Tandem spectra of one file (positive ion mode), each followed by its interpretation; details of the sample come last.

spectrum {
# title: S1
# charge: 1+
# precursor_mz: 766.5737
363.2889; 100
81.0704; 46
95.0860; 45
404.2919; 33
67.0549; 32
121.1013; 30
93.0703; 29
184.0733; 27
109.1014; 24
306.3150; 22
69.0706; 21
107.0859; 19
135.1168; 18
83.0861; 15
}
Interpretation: Composition C44H81NO7P+; not identified further. Class: Glycerophospholipids. tR 24.8 min.
Assigned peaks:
- 184.0733 C5H15NO4P+
- 135.1168 C10H15+
- 121.1013 C9H13+
- 109.1014 C8H13+
- 107.0859 C8H11+
- 95.0860 C7H11+
- 93.0703 C7H9+
- 83.0861 C6H11+
- 81.0704 C6H9+
- 69.0706 C5H9+
- 67.0549 C5H7+

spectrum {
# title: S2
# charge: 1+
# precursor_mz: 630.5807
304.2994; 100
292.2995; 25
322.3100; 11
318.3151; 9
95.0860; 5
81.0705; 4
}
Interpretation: Composition C41H76NO3+; not identified further. tR 24.8 min.

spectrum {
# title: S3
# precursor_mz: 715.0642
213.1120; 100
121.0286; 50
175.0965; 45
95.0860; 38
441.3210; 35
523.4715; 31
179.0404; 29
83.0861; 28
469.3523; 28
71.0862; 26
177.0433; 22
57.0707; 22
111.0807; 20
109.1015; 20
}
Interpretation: Low-mass fragments fit 111.0807 C7H11O+, 109.1015 C8H13+, 95.0860 C7H11+, 83.0861 C6H11+, 71.0862 C5H11+. tR 24.8 min.

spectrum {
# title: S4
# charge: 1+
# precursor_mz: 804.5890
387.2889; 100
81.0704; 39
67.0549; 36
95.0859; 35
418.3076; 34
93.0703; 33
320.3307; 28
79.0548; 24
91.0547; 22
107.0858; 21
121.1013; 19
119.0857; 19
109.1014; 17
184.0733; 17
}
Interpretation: Composition C47H83NO7P+; not identified further. Class: Glycerophospholipids. tR 24.9 min.
Assigned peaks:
- 418.3076 C26H42O4+•
- 184.0733 C5H15NO4P+
- 121.1013 C9H13+
- 119.0857 C9H11+
- 109.1014 C8H13+
- 107.0858 C8H11+
- 95.0859 C7H11+
- 93.0703 C7H9+
- 91.0547 C7H7+
- 81.0704 C6H9+
- 79.0548 C6H7+
- 67.0549 C5H7+

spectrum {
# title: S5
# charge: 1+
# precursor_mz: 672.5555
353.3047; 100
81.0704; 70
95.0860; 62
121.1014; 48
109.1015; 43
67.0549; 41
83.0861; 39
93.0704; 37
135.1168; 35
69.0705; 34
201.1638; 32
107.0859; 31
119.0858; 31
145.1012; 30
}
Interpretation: Composition C42H74NO5+; not identified further. Class: Glycerolipids. tR 24.9 min.
Assigned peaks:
- 201.1638 C15H21+
- 145.1012 C11H13+
- 135.1168 C10H15+
- 121.1014 C9H13+
- 119.0858 C9H11+
- 109.1015 C8H13+
- 107.0859 C8H11+
- 95.0860 C7H11+
- 93.0704 C7H9+
- 83.0861 C6H11+
- 81.0704 C6H9+
- 69.0705 C5H9+
- 67.0549 C5H7+

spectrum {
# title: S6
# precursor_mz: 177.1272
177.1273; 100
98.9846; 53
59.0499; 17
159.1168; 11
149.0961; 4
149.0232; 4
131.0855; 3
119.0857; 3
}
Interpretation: Composition C12H17O+; not identified further. tR 24.9 min.

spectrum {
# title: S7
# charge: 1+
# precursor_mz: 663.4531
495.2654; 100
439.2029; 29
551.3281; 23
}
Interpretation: Likely Tris(2,4-di-tert-butylphenyl)phosphate, CC(C)(C)c1ccc(OP(=O)(Oc2ccc(C(C)(C)C)cc2C(C)(C)C)Oc2ccc(C(C)(C)C)cc2C(C)(C)C)c(C(C)(C)C)c1 (C42H63O4P, [M+H]+). tR 25.0 min.

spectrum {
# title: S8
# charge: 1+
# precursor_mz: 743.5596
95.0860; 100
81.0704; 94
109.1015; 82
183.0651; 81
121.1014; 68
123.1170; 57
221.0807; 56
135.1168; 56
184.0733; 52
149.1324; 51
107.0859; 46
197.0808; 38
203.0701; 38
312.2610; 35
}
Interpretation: Low-mass fragments fit 149.1324 C11H17+, 135.1168 C10H15+, 123.1170 C9H15+, 121.1014 C9H13+, 109.1015 C8H13+, 107.0859 C8H11+, 95.0860 C7H11+, 81.0704 C6H9+. tR 25.0 min.

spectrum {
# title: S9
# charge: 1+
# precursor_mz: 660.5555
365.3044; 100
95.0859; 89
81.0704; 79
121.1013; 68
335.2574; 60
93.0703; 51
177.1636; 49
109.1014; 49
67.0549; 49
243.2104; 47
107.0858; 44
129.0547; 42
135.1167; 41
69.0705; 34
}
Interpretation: Composition C41H74NO5+; not identified further. Class: Glycerolipids. tR 25.0 min.
Assigned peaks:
- 243.2104 C18H27+
- 177.1636 C13H21+
- 135.1167 C10H15+
- 129.0547 C6H9O3+
- 121.1013 C9H13+
- 109.1014 C8H13+
- 107.0858 C8H11+
- 95.0859 C7H11+
- 93.0703 C7H9+
- 81.0704 C6H9+
- 69.0705 C5H9+
- 67.0549 C5H7+

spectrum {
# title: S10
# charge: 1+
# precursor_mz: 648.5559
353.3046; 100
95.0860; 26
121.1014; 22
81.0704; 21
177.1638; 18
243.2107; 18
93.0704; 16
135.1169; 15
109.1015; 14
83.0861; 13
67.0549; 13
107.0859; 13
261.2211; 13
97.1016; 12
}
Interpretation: Composition C40H74NO5+; not identified further. Class: Glycerolipids. tR 25.1 min.
Assigned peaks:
- 261.2211 C18H29O+
- 243.2107 C18H27+
- 177.1638 C13H21+
- 135.1169 C10H15+
- 121.1014 C9H13+
- 109.1015 C8H13+
- 107.0859 C8H11+
- 97.1016 C7H13+
- 95.0860 C7H11+
- 93.0704 C7H9+
- 83.0861 C6H11+
- 81.0704 C6H9+
- 67.0549 C5H7+

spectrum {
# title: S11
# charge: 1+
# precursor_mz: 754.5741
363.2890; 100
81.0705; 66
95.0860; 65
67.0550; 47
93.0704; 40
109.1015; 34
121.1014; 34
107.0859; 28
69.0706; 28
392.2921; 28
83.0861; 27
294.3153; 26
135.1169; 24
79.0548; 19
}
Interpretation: Composition C43H81NO7P+; not identified further. Class: Glycerophospholipids. tR 25.1 min.
Assigned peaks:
- 392.2921 C24H40O4+•
- 135.1169 C10H15+
- 121.1014 C9H13+
- 109.1015 C8H13+
- 107.0859 C8H11+
- 95.0860 C7H11+
- 93.0704 C7H9+
- 83.0861 C6H11+
- 81.0705 C6H9+
- 79.0548 C6H7+
- 69.0706 C5H9+
- 67.0550 C5H7+

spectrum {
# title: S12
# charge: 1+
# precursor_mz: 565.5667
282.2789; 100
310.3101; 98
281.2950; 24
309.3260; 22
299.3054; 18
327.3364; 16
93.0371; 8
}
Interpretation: Composition C36H73N2O2+; not identified further. tR 25.1 min.

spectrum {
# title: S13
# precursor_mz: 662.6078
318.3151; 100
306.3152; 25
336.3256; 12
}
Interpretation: Composition C42H80NO4+; not identified further. tR 25.1 min.

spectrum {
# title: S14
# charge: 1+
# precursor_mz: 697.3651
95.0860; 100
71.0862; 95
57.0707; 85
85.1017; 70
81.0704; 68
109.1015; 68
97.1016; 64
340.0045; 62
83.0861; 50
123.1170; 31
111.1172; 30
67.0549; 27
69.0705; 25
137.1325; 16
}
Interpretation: Low-mass fragments fit 137.1325 C10H17+, 123.1170 C9H15+, 111.1172 C8H15+, 109.1015 C8H13+, 97.1016 C7H13+, 95.0860 C7H11+, 85.1017 C6H13+, 83.0861 C6H11+, 81.0704 C6H9+, 71.0862 C5H11+, 69.0705 C5H9+, 67.0549 C5H7+. tR 25.1 min.

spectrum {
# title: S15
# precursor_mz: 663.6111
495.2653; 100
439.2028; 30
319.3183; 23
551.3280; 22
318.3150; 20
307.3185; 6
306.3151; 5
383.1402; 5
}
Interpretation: Composition C42H80NO4+; not identified further. What was isolated is the M+1 isotope of that ion. tR 25.1 min.

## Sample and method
Species named by the depositors: Bathymodiolus antarcticus|1684310
MS platform: Q Exactive
Preparation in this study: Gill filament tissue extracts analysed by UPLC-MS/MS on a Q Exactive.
Sample metadata: material: gill filament
Project: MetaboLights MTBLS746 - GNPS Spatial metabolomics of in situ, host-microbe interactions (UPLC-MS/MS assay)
